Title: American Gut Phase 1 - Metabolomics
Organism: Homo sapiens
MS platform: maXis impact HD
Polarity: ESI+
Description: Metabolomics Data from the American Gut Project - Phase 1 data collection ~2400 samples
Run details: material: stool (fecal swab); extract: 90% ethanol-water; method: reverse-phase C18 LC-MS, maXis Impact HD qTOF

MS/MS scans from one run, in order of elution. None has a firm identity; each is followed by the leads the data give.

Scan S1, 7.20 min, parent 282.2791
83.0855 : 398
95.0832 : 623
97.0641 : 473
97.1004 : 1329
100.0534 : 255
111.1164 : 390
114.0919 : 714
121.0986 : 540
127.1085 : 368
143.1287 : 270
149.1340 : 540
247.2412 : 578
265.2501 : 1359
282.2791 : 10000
Ion formula C18H36NO+; adduct and structure open.

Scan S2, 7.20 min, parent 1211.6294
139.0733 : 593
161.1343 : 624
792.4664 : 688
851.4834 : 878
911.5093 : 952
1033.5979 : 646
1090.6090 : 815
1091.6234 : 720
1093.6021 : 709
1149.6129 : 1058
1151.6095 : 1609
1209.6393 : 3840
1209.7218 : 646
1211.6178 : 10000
Losses from the precursor: C2H4O2 to 1151.6095.

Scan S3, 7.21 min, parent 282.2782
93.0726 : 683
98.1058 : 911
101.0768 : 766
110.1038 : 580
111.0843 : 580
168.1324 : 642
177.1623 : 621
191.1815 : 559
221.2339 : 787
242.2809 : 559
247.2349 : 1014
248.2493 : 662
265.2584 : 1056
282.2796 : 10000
Tentative composition C18H36NO+.

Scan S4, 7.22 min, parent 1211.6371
117.0698 : 725 C9H9+
227.1478 : 651
234.9239 : 621
675.3884 : 577
732.4449 : 695
971.5460 : 636
972.5386 : 592
1029.5692 : 873
1091.5806 : 1804
1149.6238 : 1154
1151.6102 : 2515 C52H84N14NaO14+ loss of C2H4O2
1152.5986 : 1864
1209.6321 : 4941
1211.6228 : 10000 C54H88N14NaO16+ (precursor)
Tentative composition C54H88N14NaO16+.

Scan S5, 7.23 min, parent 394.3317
81.0708 : 327
86.0970 : 4419 C5H12N+
95.0857 : 462 C7H11+
111.0869 : 155
111.1152 : 162
132.1011 : 10000 C6H14NO2+
133.1057 : 786
195.1204 : 155
245.2258 : 506 C18H29+ loss of C6H15NO3
263.2361 : 769 C18H31O+ loss of C6H13NO2
348.3252 : 955 C23H42NO+ loss of CH2O2
349.3393 : 418
376.3174 : 297
394.3298 : 2357 C24H44NO3+ (precursor)
A weak lead: FA 18:2 amide of leucine, C24H43NO3, [M+H]+.

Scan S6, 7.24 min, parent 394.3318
81.0703 : 198
86.0966 : 5308 C5H12N+
87.0991 : 249
95.0848 : 284
109.1006 : 189
123.1157 : 252
132.1015 : 10000 C6H14NO2+
133.1040 : 696
245.2268 : 420 C18H29+ loss of C6H15NO3
263.2357 : 272
348.3243 : 1083 C23H42NO+ loss of CH2O2
349.3271 : 288
376.3206 : 207
394.3316 : 2893 C24H44NO3+ (precursor)
A weak lead: FA 18:2 amide of leucine, C24H43NO3, [M+H]+.

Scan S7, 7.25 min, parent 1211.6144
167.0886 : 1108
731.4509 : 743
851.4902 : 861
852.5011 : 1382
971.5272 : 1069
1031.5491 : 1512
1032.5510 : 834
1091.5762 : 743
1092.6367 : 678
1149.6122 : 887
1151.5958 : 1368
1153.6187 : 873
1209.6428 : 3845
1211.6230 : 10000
Losses from the precursor: C2H4O2 to 1151.5958, C6H12O6 to 1031.5491.

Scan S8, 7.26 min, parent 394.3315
81.0706 : 228
86.0966 : 4673 C5H12N+
87.0988 : 247
95.0858 : 238
109.1014 : 133
123.1154 : 141
132.1016 : 10000 C6H14NO2+
133.1037 : 714
245.2264 : 322
263.2378 : 543
348.3248 : 1083 C23H42NO+ loss of CH2O2
349.3287 : 304
376.3203 : 261
394.3322 : 2949 C24H44NO3+ (precursor)
A weak lead: FA 18:2 amide of leucine, C24H43NO3, [M+H]+.
